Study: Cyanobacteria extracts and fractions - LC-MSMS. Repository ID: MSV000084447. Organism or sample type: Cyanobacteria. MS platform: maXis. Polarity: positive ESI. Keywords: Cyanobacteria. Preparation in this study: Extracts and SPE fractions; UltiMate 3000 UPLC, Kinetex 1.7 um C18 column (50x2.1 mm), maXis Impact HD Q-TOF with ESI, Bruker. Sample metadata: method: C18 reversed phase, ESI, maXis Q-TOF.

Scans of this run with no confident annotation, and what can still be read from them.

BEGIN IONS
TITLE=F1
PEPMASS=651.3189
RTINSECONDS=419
491.205 5
517.253 3
533.255 2
536.240 6 C34H34NO5+
537.247 7 C32H33N4O4+
538.251 2
546.262 6
547.269 100 C34H35N4O3+
548.273 41
549.274 8
561.249 87 C34H33N4O4+ loss of C4H10O2
562.251 33
563.261 19 C34H35N4O4+ loss of C4H8O2
564.267 7
565.244 3
649.478 2
651.317 100 C38H43N4O6+ precursor
END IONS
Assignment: Ion C38H43N4O6+, likely [M+H]+ of C38H42N4O6; structure open. Class: Tetrapyrroles and derivatives.
Candidates for C38H42N4O6 [M+H]+, with the chance of each: C=CCOC(=O)CCC1C2=C3c4[nH]c(c(C)c4C(=O)C3C(=O)OC)C=c3[nH]c(c(C=O)c3CC)=Cc3[nH]c(c(C)c3CC)C=C(N2)C1C: 0.10; CCc1c(C)c2cc3[nH]c(cc4nc(c5c6nc(cc1[nH]2)C(C)=C6C1(C5)OCCO1)C(CCC(=O)OC)C4C)c(C)c3C=CC(=O)OC: 0.04; COC(=O)CCc1c(C)c2cc3nc(cc4nc(cc5[nH]c(cc1[nH]2)c(CCC(=O)OC)c5C)C(CC(C)=O)=C4C)C(CC(C)=O)=C3C: 0.03; not listed: 0.83

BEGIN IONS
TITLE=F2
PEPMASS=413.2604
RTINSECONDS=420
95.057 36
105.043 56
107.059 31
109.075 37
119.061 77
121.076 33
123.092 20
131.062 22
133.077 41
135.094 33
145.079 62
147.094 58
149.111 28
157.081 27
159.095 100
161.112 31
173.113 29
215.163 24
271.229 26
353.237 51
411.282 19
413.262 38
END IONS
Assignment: Precursor loses C2H4O2 to 353.237. Low-mass fragments fit 123.092 C7H11N2+. No confident formula. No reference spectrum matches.

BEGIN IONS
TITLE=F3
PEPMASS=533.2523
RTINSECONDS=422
487.244 3
489.258 2
500.218 7
501.221 4
505.257 8 C32H33N4O2+ loss of CO
506.257 3
515.242 100 C33H31N4O2+ loss of H2O
516.245 40
517.248 7
518.231 3
531.237 7
533.252 91 C33H33N4O3+ precursor
END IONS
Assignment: Ion formula probably C33H33N4O3+.
